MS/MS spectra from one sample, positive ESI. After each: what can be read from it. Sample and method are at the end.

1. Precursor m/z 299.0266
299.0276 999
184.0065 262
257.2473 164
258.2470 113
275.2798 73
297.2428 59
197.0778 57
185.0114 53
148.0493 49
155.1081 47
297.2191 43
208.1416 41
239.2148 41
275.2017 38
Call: Best ion formula, uncertain: C10H11N4O3S2+. A better scan would help confirm this. Observed at 159 s.

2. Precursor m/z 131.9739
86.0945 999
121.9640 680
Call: Reads as inorganic or metal-containing ion. A better scan would help confirm this. (p = 0.68). Observed at 252 s.

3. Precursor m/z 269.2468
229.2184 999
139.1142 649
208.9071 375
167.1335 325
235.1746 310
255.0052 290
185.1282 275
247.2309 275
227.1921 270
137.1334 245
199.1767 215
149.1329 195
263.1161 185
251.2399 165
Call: Best ion formula, uncertain: C17H33O2+. Much of the strong signal is not assigned to this ion. Observed at 175 s.

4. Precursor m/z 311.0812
311.0810 999 precursor
156.0765 215 C6H10N3O2+
156.0122 116 C6H6NO2S+
245.1062 97
218.0224 60 C6H8N3O4S+ (loss of C6H7N)
108.0459 60
154.0597 27 C6H8N3O2+
246.1123 27
157.0786 26
221.1031 20 C10H13N4O2+ (loss of C2H2O2S)
103.0768 18
178.0920 18
309.1782 16
285.1557 15
Call: [M+H]+ of C12H14N4O4S, probably Sulfadimethoxine, COc1cc(NS(=O)(=O)c2ccc(N)cc2)nc(OC)n1. Likely class: Benzene and substituted derivatives. (p = 0.76). Observed at 204 s.
Candidates for C12H14N4O4S [M+H]+, with the chance of each: Sulfadimethoxine, COc1cc(NS(=O)(=O)c2ccc(N)cc2)nc(OC)n1 (0.76) | sulphamoprine, COc1cc(OC)nc(NS(=O)(=O)c2ccc(N)cc2)n1 (0.09) | Sulfadoxine, COc1ncnc(NS(=O)(=O)c2ccc(N)cc2)c1OC (0.05) | none of these (0.10)

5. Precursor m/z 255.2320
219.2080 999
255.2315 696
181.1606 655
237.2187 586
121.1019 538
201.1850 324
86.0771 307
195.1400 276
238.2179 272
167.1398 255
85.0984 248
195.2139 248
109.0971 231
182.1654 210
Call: Ion C16H31O2+, likely [M+H]+ of C16H30O2; structure open. Much of the strong signal is not assigned to this ion. Observed at 239 s.

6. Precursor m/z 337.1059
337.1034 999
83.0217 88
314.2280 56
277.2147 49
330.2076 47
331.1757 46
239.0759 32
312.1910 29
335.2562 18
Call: Best ion formula, uncertain: C18H18NaO5+. Another ion of the same compound would help confirm this. Observed at 192 s.

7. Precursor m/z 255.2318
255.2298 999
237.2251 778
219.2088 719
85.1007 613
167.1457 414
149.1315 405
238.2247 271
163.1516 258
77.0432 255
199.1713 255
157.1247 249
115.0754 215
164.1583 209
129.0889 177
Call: Ion C16H31O2+, likely [M+H]+ of C16H30O2; structure open. Observed at 136 s.

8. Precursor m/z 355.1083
323.0810 999 C13H15N4O4S+ (loss of CH4O)
305.0652 472
259.1163 423
355.1068 408 precursor
229.0707 346 C11H9N4O2+
306.0716 313
155.1098 224
186.0664 215 C10H8N3O+
260.1252 205
353.0837 193
168.0779 187
230.1438 178
257.1044 150
277.2179 150
Call: Ion C14H19N4O5S+, likely [M+H]+ of C14H18N4O5S; structure open. A better scan would help confirm this. (p = 0.90). Observed at 232 s.

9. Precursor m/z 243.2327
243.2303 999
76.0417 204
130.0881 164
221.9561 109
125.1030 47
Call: Best ion formula, uncertain: C15H31O2+. A better scan would help confirm this. Observed at 114 s.

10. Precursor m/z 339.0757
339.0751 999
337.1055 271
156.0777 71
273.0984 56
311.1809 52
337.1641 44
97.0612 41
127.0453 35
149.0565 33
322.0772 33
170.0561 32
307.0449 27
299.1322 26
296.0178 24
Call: Best ion formula, uncertain: C13H15N4O5S+. A better scan would help confirm this. Observed at 203 s.

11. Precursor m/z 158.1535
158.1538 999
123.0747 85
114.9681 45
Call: Best ion formula, uncertain: C9H20NO+. A better scan would help confirm this. Observed at 263 s.

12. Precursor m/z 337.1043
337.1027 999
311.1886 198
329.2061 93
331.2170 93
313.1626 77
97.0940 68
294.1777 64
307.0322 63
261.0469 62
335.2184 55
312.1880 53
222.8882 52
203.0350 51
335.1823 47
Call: Best ion formula, uncertain: C18H18NaO5+. Another ion of the same compound would help confirm this. Observed at 225 s.

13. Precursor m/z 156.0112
156.0121 999 precursor
108.0451 880 C6H6NO+ (loss of OS)
92.0453 574
131.9700 210
Call: [M+H-H2O]+ of C6H7NO3S, probably Sulfanilic acid, Nc1ccc(S(=O)(=O)O)cc1. A better scan would help confirm this. (p = 0.78). Observed at 149 s.
Candidates for C6H7NO3S [M+H-H2O]+, with the chance of each: Sulfanilic acid, Nc1ccc(S(=O)(=O)O)cc1 (0.78) | none of these (0.22)

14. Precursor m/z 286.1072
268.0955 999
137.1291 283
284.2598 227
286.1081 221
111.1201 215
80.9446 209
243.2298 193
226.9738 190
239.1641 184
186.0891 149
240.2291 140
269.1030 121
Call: Tentatively Coumarin 343, O=C(O)c1cc2cc3c4c(c2oc1=O)CCCN4CCC3 (C16H15NO4, [M+H]+). Much of the strong signal is not assigned to this ion. Observed at 271 s.

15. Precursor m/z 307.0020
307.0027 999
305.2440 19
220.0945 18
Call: Best ion formula, uncertain: C10H9ClN4NaO2S+. Another ion of the same compound would help confirm this. Observed at 164 s.

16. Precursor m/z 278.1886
278.1886 999 precursor
233.1304 185 C18H17+ (loss of C2H7N)
191.0854 88 C15H11+ (loss of C5H13N)
105.0695 47 C8H9+
234.1331 42
117.0685 39 C9H9+
218.1072 38
205.1017 33 C16H13+ (loss of C4H11N)
178.0736 29
91.0558 29
192.0898 27
217.1025 19
179.0868 18
203.0864 14
Call: The ion is C20H24N+. A better scan would help confirm this. (p = 0.95). Observed at 249 s.

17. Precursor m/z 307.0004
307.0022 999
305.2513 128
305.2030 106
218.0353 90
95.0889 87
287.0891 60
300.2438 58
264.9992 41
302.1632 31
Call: Best ion formula, uncertain: C10H9ClN4NaO2S+. Another ion of the same compound would help confirm this. Observed at 163 s.

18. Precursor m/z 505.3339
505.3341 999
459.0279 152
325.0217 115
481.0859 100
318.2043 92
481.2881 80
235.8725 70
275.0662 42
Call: The ion is C24H50NaO9+. Another ion of the same compound would help confirm this. Observed at 265 s.

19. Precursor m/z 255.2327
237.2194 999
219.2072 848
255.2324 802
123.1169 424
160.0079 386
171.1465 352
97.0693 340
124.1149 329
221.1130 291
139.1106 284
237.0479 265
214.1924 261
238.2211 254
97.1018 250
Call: Ion C16H31O2+, likely [M+H]+ of C16H30O2; structure open. Much of the strong signal is not assigned to this ion. Observed at 191 s.

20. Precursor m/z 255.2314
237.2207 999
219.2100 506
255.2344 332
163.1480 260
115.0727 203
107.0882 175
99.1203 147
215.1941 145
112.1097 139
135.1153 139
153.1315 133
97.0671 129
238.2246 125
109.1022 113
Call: Ion C16H31O2+, likely [M+H]+ of C16H30O2; structure open. Observed at 171 s.

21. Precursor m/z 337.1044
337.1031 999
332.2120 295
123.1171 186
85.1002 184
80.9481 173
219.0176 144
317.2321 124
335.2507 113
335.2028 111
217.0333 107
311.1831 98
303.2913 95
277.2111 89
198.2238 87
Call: Best ion formula, uncertain: C18H18NaO5+. Another ion of the same compound would help confirm this. Observed at 258 s.

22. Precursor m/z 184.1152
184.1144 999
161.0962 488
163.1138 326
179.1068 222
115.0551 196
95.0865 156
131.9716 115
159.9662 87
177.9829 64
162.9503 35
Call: Small ions: 95.0865 C7H11+. Formula: undetermined. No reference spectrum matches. Observed at 201 s.

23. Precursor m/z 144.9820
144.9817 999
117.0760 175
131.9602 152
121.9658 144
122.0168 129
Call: Best ion formula, uncertain: C2H7ClO3P+. Observed at 229 s.

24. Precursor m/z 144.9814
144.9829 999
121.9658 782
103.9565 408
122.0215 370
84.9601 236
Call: Reads as inorganic or metal-containing ion. (p = 0.80). Observed at 196 s.

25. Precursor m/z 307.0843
307.0862 999 precursor
184.0062 67 C7H6NO3S+
204.0434 63 C6H10N3O3S+
241.1063 50 C13H13N4O+ (loss of H2O2S)
124.0848 39
205.0471 27
136.0385 21 C7H6NO2+
186.0303 19
305.2582 18
289.0754 17 C13H13N4O2S+ (loss of H2O)
120.0480 16 C4H10NOS+
138.0520 15
159.1194 15
206.0399 14
Call: Ion C13H15N4O3S+, likely [M+H]+ of C13H14N4O3S; structure open. (p = 0.80). Observed at 144 s.
Candidates for C13H14N4O3S [M+H]+, with the chance of each: C=Nc1ccc(S(=O)(=O)Nc2nc(C)cc(C)n2)cc1O (in silico) (0.11) | Cc1cc(C)nc(NS(=O)(=O)c2ccc(NC=O)cc2)n1 (0.10) | formylsulfamethin, Cc1cc(NS(=O)(=O)c2ccc(NC=O)cc2)nc(C)n1 (0.09) | C=Nc1ccc(S(=O)(=O)Nc2nc(C)cc(C)n2)c(O)c1 (in silico) (0.04) | none of these (0.66)

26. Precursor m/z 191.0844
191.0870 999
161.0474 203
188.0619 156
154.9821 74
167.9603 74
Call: Best ion formula, uncertain: C15H11+. Possibly formed in the source. Observed at 245 s.

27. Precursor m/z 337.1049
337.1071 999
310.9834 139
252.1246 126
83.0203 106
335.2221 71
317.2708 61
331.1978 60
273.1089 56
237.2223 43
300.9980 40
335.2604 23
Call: Best ion formula, uncertain: C18H18NaO5+. Another ion of the same compound would help confirm this. Observed at 120 s.

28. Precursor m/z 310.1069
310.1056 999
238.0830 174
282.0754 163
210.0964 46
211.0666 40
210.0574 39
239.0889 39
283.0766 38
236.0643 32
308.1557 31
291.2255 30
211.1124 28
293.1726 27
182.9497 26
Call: Best ion formula, uncertain: C18H16NO4+. A better scan would help confirm this. Observed at 151 s.

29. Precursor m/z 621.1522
311.0805 999
312.0827 173
156.0813 67 C11H10N+
313.0806 61
245.1048 44
Call: The ion is C24H29N8O8S2+. A better scan would help confirm this. (p = 0.96). Observed at 207 s.

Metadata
Acquired on: maXis
Study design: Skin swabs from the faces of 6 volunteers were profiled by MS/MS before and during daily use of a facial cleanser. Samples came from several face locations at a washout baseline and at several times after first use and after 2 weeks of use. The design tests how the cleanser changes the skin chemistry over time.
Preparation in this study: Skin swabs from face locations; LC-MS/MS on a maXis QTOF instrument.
Run type: pooled QC
Project: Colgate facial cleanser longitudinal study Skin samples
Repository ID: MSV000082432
